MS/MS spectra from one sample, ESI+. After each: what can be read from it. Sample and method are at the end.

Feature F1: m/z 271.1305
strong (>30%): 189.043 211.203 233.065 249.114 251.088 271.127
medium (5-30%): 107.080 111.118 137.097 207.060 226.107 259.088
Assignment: By mass alone: 137.097 C9H13O+, 111.118 C8H15+, 107.080 C3H11N2O2+. Eluted at 166 s.

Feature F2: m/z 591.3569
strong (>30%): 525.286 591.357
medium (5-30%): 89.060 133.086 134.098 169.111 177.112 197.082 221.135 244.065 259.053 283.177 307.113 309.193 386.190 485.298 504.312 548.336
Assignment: Ion formula probably C26H55O14+. Eluted at 167 s.

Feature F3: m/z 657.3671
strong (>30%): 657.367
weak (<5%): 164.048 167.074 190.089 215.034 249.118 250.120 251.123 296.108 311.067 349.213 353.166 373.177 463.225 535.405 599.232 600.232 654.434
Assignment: Ion formula probably C28H58NaO15+. This ion alone may not settle the call. Eluted at 170 s.

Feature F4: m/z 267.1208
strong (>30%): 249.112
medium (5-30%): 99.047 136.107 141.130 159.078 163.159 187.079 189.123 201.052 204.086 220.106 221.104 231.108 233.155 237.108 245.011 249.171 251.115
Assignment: Ion formula probably C14H19O5+. This scan alone may not settle the call. Eluted at 171 s.
Assigned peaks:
249.112 = C14H17O4+ loss of H2O

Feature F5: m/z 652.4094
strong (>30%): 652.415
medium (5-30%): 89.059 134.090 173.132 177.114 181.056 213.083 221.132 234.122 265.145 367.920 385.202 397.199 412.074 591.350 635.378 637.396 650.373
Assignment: Ion formula probably C28H62NO15+. This scan alone may not settle the call. Eluted at 171 s.

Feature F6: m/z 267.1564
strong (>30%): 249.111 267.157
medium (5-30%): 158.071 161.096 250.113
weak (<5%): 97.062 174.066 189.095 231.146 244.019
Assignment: Ion formula probably C15H23O4+. This scan alone may not settle the call. Much of the strong signal is not assigned to this ion. Eluted at 174 s.

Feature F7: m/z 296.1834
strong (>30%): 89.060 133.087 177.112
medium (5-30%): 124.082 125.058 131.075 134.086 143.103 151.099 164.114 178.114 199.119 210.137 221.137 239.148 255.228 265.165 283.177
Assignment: Ion formula probably C16H26NO4+. This scan alone may not settle the call. Eluted at 176 s.

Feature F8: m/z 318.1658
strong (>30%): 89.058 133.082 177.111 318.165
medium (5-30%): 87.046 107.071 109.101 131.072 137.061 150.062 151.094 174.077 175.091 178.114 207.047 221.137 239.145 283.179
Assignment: Ion formula probably C16H25NNaO4+. This ion alone may not settle the call. Eluted at 176 s.

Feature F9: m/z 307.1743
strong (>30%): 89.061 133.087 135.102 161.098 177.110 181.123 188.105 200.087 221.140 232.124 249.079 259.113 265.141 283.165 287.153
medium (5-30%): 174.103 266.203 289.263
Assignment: Not annotated. Eluted at 177 s.

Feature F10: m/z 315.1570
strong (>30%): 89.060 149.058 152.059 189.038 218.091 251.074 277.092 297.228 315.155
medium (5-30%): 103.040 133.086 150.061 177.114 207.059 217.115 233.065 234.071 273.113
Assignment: By mass alone: 89.060 C4H9O2+. Commonly read as 89.060 (polyethylene glycol unit), though other structures fit. Eluted at 177 s.

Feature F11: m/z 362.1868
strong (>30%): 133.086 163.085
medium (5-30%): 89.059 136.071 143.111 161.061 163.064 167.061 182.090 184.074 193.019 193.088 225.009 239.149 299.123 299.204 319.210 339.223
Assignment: By mass alone: 89.059 C4H9O2+. Commonly read as 89.059 (polyethylene glycol unit), though other structures fit. Eluted at 179 s.

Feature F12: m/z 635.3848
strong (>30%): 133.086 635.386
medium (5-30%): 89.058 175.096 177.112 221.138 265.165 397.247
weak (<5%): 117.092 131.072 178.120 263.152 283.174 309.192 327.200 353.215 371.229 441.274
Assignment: Tentatively HO-PEG14-OH, OCCOCCOCCOCCOCCOCCOCCOCCOCCOCCOCCOCCOCCOCCO (C28H58O15, [M+H]+). Class: Organooxygen compounds. Eluted at 180 s.
Possible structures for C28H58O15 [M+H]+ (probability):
HO-PEG14-OH, OCCOCCOCCOCCOCCOCCOCCOCCOCCOCCOCCOCCOCCOCCO, p=0.64
not listed, p=0.36
Assigned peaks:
117.092 = C6H13O2+
133.086 = C6H13O3+
175.096 = C8H15O4+
177.112 = C8H17O4+
221.138 = C10H21O5+
265.165 = C12H25O6+
283.174 = C12H27O7+
309.192 = C14H29O7+
327.200 = C14H31O8+
353.215 = C16H33O8+
371.229 = C16H35O9+
635.386 = C28H59O15+ precursor

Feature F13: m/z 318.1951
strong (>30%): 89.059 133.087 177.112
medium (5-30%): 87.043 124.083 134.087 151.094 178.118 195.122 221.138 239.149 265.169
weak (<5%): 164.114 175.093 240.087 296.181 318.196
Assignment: By mass alone: 89.059 C4H9O2+, 87.043 C4H7O2+. Commonly read as 89.059 (polyethylene glycol unit), though other structures fit. Eluted at 180 s.

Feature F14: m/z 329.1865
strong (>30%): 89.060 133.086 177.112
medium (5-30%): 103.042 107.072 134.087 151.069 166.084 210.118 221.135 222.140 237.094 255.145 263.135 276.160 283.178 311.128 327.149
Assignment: Ion formula probably C19H25N2O3+. This scan alone may not settle the call. Eluted at 181 s.
Assigned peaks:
107.072 = C4H11O3+
276.160 = C16H22NO3+ loss of C3H3N
283.178 = C18H23N2O+ loss of CH2O2

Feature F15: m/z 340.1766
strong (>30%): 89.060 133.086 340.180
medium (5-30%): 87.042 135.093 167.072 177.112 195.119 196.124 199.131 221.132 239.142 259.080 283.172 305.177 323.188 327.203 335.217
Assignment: Ion formula probably C14H30NO6S+. This scan alone may not settle the call. Eluted at 181 s.
Assigned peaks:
89.060 = C4H9O2+
133.086 = C6H13O3+
177.112 = C8H17O4+
195.119 = C12H19S+
199.131 = C11H19O3+
340.180 = C14H30NO6S+ precursor

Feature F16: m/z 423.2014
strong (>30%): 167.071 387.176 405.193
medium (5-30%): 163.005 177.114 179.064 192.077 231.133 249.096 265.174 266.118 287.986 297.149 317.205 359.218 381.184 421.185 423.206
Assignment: Likely formula C22H30O8 ([M+H]+, ion C22H31O8+). Eluted at 182 s.

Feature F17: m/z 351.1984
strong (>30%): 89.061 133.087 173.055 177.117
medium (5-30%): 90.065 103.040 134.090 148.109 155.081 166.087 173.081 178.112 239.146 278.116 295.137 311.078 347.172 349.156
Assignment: Mass differences fit C4H8 to 295.137. By mass alone: 89.061 C4H9O2+. Commonly read as 89.061 (polyethylene glycol unit), though other structures fit. Eluted at 183 s.

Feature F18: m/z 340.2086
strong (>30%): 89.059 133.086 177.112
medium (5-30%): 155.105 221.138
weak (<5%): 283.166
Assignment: Ion formula probably C18H30NO5+. This scan alone may not settle the call. Eluted at 184 s.

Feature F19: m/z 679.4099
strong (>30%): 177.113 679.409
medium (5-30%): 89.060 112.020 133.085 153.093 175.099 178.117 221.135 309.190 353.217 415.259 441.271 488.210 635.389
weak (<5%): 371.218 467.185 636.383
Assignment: Ion formula probably C30H63O16+. This scan alone may not settle the call. Eluted at 185 s.

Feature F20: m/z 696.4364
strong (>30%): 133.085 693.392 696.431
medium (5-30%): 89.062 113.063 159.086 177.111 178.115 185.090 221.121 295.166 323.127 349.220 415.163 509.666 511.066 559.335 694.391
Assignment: Ion formula probably C30H66NO16+. This scan alone may not settle the call. Eluted at 186 s.

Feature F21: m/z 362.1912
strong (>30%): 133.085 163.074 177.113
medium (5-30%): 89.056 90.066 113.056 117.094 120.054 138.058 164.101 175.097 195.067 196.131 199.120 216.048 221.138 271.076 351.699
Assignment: Ion formula probably C18H29NNaO5+. This ion alone may not settle the call. Eluted at 186 s.
Assigned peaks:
113.056 = C4H10NaO2+
175.097 = C8H15O4+
196.131 = C9H19NNaO2+

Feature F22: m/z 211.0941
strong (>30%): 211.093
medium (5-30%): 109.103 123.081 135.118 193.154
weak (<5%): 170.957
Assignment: Ion formula probably C9H16NaO4+. This scan alone may not settle the call. Eluted at 187 s.

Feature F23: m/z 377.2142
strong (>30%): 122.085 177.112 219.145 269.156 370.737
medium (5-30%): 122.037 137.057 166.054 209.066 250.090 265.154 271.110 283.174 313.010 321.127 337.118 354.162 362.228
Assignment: Ion formula probably C18H33O8+. This scan alone may not settle the call. Much of the strong signal is not assigned to this ion. Eluted at 188 s.

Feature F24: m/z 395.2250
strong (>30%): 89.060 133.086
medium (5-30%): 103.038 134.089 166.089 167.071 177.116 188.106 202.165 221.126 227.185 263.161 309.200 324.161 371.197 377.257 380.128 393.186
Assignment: Ion formula probably C18H35O9+. This scan alone may not settle the call. Eluted at 192 s.
Assigned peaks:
89.060 = C4H9O2+
103.038 = C4H7O3+
133.086 = C6H13O3+
167.071 = C9H11O3+

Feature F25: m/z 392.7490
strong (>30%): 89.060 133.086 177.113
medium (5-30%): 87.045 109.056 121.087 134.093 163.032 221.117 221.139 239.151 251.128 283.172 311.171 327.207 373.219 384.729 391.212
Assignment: By mass alone: 89.060 C4H9O2+, 87.045 C4H7O2+. Commonly read as 89.060 (polyethylene glycol unit), though other structures fit. Eluted at 192 s.

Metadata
Organism or sample type: Homo sapiens
Instrument: maXis
Preparation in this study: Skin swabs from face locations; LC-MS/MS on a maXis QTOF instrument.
Run details: material: facial skin swab; time: day 14, 0 hours after use; treatment: Colgate facial cleanser
Title: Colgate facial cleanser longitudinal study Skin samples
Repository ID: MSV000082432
